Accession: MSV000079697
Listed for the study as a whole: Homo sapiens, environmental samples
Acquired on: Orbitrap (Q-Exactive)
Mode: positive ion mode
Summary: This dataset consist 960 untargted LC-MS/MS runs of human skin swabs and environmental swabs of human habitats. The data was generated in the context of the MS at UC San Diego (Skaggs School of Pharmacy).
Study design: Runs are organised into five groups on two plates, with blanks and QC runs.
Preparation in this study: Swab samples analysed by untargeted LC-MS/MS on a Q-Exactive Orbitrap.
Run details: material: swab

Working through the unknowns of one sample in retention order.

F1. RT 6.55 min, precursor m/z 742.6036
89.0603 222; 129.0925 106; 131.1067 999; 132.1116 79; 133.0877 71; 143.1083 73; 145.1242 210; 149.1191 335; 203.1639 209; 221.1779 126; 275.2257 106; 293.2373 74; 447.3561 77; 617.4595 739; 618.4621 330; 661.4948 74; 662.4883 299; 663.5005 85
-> Small ions: 131.1067 C7H15O2+, 89.0603 C4H9O2+.

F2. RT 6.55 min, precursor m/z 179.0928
95.0608 270 <C5H7N2+>; 96.0559 91 <C4H6N3+>; 97.0764 120 <C5H9N2+>; 110.0716 170 <C5H8N3+>; 111.0918 72 <C6H11N2+>; 112.0873 104 <C5H10N3+>; 116.9721 104; 120.0559 86 <C6H6N3+>; 122.0715 98 <C6H8N3+>; 136.0869 174 <C7H10N3+>; 137.0821 999 <C6H9N4+>; 138.0865 70; 138.1024 198; 139.0614 110 <C5H7N4O+>; 139.0977 126; 161.0821 68 <C8H9N4+>; 162.1024 78; 179.0928 244 <C8H11N4O+ (precursor)>
-> Likely formula C8H10N4O ([M+H]+, ion C8H11N4O+).

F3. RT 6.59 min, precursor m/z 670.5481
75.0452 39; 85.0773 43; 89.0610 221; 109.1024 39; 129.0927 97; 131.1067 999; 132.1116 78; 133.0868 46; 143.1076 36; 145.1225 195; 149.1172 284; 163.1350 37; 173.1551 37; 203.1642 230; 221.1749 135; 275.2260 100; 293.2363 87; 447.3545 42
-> Small ions: 149.1172 C7H17O3+, 145.1225 C8H17O2+, 131.1067 C7H15O2+.

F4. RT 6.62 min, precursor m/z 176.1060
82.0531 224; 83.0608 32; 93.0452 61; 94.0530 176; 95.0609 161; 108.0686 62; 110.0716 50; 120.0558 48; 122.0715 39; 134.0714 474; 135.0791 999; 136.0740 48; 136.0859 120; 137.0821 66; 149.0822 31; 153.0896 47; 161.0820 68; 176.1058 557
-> Small ions: 137.0821 C6H9N4+, 134.0714 C7H8N3+.

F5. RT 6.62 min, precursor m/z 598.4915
85.0772 37; 87.0452 58; 89.0602 238; 113.0977 32; 117.0926 64; 129.0928 108; 131.1067 999 <C7H15O2+>; 133.0875 111; 145.1225 165 <C8H17O2+>; 149.1172 274 <C7H17O3+>; 203.1672 243 <C14H21N+•>; 221.1751 137 <C11H25O4+>; 275.2260 94; 293.2368 103; 447.3557 93
-> Best ion formula, uncertain: C31H68NO9+.

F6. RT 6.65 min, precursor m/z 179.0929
95.0608 233 <C5H7N2+>; 96.0560 68 <C4H6N3+>; 97.0764 98 <C5H9N2+>; 110.0716 161 <C5H8N3+>; 111.0919 76 <C6H11N2+>; 112.0873 110 <C5H10N3+>; 116.9722 83; 120.0559 70 <C6H6N3+>; 122.0714 84 <C6H8N3+>; 136.0869 150 <C7H10N3+>; 137.0821 999 <C6H9N4+>; 138.0862 72; 138.1022 150; 139.0614 74 <C5H7N4O+>; 139.0978 100; 161.0821 61 <C8H9N4+>; 162.1024 75; 179.0928 215 <C8H11N4O+ (precursor)>
-> Likely formula C8H10N4O ([M+H]+, ion C8H11N4O+).

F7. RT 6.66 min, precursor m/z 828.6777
85.0653 40 <C5H9O+>; 89.0602 214; 91.0758 70 <C4H11O2+>; 103.0768 44; 109.1016 81 <C8H13+>; 127.1134 59; 129.1275 49 <C8H17O+>; 143.1066 180 <C8H15O2+>; 145.1222 999 <C8H17O2+>; 146.1275 88; 163.1327 282 <C8H19O3+>; 217.1797 216 <C12H25O3+>; 235.1901 140 <C12H27O4+>; 289.2368 115 <C16H33O4+>; 307.2480 91 <C16H35O5+>; 361.2939 40 <C20H41O5+>; 379.3066 37; 447.3467 86 <C28H47O4+>
-> Best ion formula, uncertain: C44H94NO12+. This scan alone may not settle the call.

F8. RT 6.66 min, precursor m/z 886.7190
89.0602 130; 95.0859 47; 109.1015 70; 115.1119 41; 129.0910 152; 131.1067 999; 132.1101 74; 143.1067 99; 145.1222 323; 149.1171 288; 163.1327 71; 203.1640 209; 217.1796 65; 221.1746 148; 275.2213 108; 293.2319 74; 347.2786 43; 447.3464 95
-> Small ions: 163.1327 C8H19O3+, 149.1171 C7H17O3+, 145.1222 C8H17O2+, 143.1067 C8H15O2+, 131.1067 C7H15O2+, 129.0910 C7H13O2+, 109.1015 C8H13+, 89.0602 C4H9O2+.

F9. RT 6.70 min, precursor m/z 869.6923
87.0452 46; 89.0603 271; 95.0868 48; 109.1021 71 <C8H13+>; 113.0969 38; 117.0927 91; 129.0913 180 <C7H13O2+>; 131.1068 999 <C7H15O2+>; 132.1115 48; 143.1086 114; 145.1222 227 <C8H17O2+>; 149.1172 269 <C7H17O3+>; 163.1352 41; 203.1669 102; 221.1781 109; 276.1221 33; 447.3544 130; 826.4149 37
-> Best ion formula, uncertain: C47H97O13+. This ion alone may not settle the call.

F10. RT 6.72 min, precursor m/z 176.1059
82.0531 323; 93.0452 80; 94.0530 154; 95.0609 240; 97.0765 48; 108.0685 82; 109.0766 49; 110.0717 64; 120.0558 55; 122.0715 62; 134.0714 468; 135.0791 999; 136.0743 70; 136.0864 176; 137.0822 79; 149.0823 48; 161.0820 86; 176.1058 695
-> Small ions: 137.0822 C6H9N4+, 136.0864 C7H10N3+, 134.0714 C7H8N3+, 122.0715 C6H8N3+, 120.0558 C6H6N3+.

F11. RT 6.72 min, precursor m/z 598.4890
77.0607 30; 89.0602 149; 91.9247 37; 129.0927 97; 131.1067 999 <C7H15O2+>; 132.1118 38; 145.1241 163; 149.1173 279 <C7H17O3+>; 150.1221 31; 203.1641 181 <C11H23O3+>; 221.1779 100 <C14H23NO+•>; 275.2265 102; 293.2359 72; 447.3567 92
-> [M+NH4]+ of C31H64O9; a weak lead is CCCCCCCCCCCCCCCOCCOCCOCCOCCOCCOCCOCCOCCO or something close to it. Likely class: Organooxygen compounds. This scan alone may not settle the call.
Possible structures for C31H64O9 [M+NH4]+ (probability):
  CCCCCCCCCCCCCCCOCCOCCOCCOCCOCCOCCOCCOCCO: 0.62
  none of these: 0.38

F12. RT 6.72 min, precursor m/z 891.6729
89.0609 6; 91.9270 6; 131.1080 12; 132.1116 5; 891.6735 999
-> Best ion formula, uncertain: C47H96NaO13+. This ion alone may not settle the call.

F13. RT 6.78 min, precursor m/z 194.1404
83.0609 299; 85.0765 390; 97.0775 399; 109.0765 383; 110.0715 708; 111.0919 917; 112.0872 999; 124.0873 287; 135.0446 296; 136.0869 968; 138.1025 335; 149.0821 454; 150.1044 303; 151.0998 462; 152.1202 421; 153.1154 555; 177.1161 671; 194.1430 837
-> Mass differences fit C2H7N to 149.0821. Candidate ion formulas, none certain: C9H16N5+ 0.74. If right, neutral C9H15N5, [M+H]+. Under C9H16N5+: fragments: 149.0821 C7H9N4+, 138.1025 C7H12N3+, 136.0869 C7H10N3+, 124.0873 C6H10N3+, 112.0872 C5H10N3+, 111.0919 C6H11N2+, 110.0715 C5H8N3+, 109.0765 C6H9N2+, 85.0765 C4H9N2+, 83.0609 C4H7N2+.

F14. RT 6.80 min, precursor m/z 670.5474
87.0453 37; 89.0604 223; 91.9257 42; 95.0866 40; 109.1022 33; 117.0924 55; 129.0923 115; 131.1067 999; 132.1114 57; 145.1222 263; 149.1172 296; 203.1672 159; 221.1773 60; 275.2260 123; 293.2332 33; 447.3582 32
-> Small ions: 149.1172 C7H17O3+, 145.1222 C8H17O2+, 131.1067 C7H15O2+, 89.0604 C4H9O2+.

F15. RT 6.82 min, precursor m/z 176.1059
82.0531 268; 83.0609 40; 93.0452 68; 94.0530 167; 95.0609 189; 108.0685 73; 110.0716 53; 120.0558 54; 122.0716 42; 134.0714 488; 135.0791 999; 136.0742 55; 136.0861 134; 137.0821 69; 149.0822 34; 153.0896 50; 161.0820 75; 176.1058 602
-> Small ions: 137.0821 C6H9N4+, 134.0714 C7H8N3+, 120.0558 C6H6N3+, 110.0716 C5H8N3+.
